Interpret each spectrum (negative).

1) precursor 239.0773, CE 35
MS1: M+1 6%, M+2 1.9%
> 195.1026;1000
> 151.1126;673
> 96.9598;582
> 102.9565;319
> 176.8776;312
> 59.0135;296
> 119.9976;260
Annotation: Mass differences fit C6H12O6 to 59.0135. The ion is C8H15O8-. This scan alone may not settle the call. Some main peaks are unassigned, so the spectrum may be mixed. Retention time: 558 s.

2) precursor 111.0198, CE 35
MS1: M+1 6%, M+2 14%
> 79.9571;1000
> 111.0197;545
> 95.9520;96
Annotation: Ion formula probably C4H3N2O2-. This scan alone may not settle the call. Retention time: 559 s.

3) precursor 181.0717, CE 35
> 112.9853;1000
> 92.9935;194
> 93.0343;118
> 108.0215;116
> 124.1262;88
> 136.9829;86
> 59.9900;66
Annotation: Ion formula probably C6H13O6-. Some main peaks are unassigned, so the spectrum may be mixed. The spectrum may be mixed. Retention time: 559 s.

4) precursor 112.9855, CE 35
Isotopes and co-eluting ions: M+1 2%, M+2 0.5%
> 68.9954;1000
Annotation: Mass differences fit CO2 to 68.9954. Likely Trifluoroacetic acid, O=C(O)C(F)(F)F (C2HF3O2, [M-H]-). Retention time: 559 s.
Structure candidates for C2HF3O2 [M-H]-, most likely first: Trifluoroacetic acid, O=C(O)C(F)(F)F: 0.81 | none of these: 0.19

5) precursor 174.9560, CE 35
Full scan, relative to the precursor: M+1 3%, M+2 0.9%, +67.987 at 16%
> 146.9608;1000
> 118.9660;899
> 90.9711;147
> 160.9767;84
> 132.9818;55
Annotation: Reads as calcium adduct ion (CaC3H3O6-). Retention time: 559 s.

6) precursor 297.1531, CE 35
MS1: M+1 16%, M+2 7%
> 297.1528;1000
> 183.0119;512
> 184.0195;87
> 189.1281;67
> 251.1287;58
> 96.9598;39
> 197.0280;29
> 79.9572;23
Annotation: Tentatively 4-decan-3-ylbenzenesulfonic acid, CCCCCCCC(CC)c1ccc(S(=O)(=O)O)cc1 or a related isomer (C16H26O3S, [M-H]-). Retention time: 560 s.
Structure candidates for C16H26O3S [M-H]-, most likely first: 4-decan-3-ylbenzenesulfonic acid, CCCCCCCC(CC)c1ccc(S(=O)(=O)O)cc1: 0.04 | C10-LAS, CCCCCCC(CCC)c1ccc(S(=O)(=O)O)cc1: 0.04 | 4-decan-2-ylbenzenesulfonic acid, CCCCCCCCC(C)c1ccc(S(=O)(=O)O)cc1: 0.03 | none of these: 0.89

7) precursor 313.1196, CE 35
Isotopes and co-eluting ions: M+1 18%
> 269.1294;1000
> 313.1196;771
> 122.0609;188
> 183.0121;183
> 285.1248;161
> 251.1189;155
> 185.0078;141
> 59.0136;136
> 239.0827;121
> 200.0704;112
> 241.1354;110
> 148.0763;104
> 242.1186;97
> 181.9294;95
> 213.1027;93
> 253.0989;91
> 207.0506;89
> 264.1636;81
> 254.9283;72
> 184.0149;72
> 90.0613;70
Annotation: Mass differences fit CO to 285.1248, CO2 to 269.1294. Ion formula probably C17H17N2O4-. Retention time: 560 s.

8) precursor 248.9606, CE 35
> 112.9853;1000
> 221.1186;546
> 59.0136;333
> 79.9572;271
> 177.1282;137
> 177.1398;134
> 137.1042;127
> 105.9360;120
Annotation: Reads as salt cluster ion (C4H2O6F3Na2-). The spectrum may be mixed. Retention time: 560 s.

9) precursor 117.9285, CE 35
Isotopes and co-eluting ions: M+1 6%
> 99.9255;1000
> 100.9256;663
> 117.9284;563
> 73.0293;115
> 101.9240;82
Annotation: Likely inorganic or metal-containing ion. Retention time: 560 s.

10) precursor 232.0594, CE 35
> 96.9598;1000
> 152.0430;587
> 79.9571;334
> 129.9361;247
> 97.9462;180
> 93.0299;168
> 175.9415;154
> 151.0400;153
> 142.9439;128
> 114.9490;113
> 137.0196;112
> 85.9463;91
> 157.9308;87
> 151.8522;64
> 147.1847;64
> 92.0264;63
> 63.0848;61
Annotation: Likely inorganic or metal-containing ion. This scan alone may not settle the call. The spectrum may be mixed. Retention time: 560 s.

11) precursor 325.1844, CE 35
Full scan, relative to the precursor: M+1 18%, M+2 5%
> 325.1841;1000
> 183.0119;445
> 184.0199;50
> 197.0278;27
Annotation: Peaks explained: 197.0278 C9H9O3S-, 183.0119 C8H7O3S-. Tentatively 4-dodecan-6-ylbenzenesulfonic acid, CCCCCCC(CCCCC)c1ccc(S(=O)(=O)O)cc1 or a related isomer (C18H30O3S, [M-H]-). Likely class: Benzene and substituted derivatives. Retention time: 561 s.
Structure candidates for C18H30O3S [M-H]-, most likely first: 4-dodecan-3-ylbenzenesulfonic acid, CCCCCCCCCC(CC)c1ccc(S(=O)(=O)O)cc1: 0.30 | 4-dodecan-2-ylbenzenesulfonic acid, CCCCCCCCCCC(C)c1ccc(S(=O)(=O)O)cc1: 0.09 | 4-dodecan-6-ylbenzenesulfonic acid, CCCCCCC(CCCCC)c1ccc(S(=O)(=O)O)cc1: 0.03 | 4-(4,6,8-trimethylnonan-3-yl)benzenesulfonic acid, CCC(c1ccc(S(=O)(=O)O)cc1)C(C)CC(C)CC(C)C: 0.03 | none of these: 0.55

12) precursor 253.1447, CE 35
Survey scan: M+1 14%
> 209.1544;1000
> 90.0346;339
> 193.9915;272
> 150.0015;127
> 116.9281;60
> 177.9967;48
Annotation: Mass differences fit CO2 to 209.1544. The ion is C14H21O4-. This scan alone may not settle the call. Retention time: 561 s.

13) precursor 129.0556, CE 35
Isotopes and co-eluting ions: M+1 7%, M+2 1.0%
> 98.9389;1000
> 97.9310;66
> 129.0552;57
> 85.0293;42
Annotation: Ion formula probably C6H9O3-. This scan alone may not settle the call. Some main peaks are unassigned, so the spectrum may be mixed. Retention time: 562 s.

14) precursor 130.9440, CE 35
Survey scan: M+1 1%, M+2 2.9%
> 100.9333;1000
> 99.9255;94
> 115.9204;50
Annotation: Likely inorganic or metal-containing ion. Retention time: 563 s.

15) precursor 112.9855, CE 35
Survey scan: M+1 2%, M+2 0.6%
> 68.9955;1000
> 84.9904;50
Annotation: Mass differences fit CO2 to 68.9955. Likely Trifluoroacetic acid, O=C(O)C(F)(F)F (C2HF3O2, [M-H]-). Likely class: Carboxylic acids and derivatives. Retention time: 563 s.
Structure candidates for C2HF3O2 [M-H]-, most likely first: Trifluoroacetic acid, O=C(O)C(F)(F)F: 0.81 | none of these: 0.19

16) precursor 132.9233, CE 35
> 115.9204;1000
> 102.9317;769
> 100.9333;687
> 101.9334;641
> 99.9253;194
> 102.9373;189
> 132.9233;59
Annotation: Likely inorganic or metal-containing ion. Retention time: 563 s.

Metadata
Source: Homo sapiens
Instrument: Thermo Fusion Tribrid Orbitrap
Run details: treatment: before FMT-AID; clinical group: ulcerative colitis; material: colon biopsy; factor: Pre-FMT; chromatography: Reversed phase; ACQUITY UPLC CSH C18 (100 x 1 mm, 1.7 um); sample source: Biopsy
Title: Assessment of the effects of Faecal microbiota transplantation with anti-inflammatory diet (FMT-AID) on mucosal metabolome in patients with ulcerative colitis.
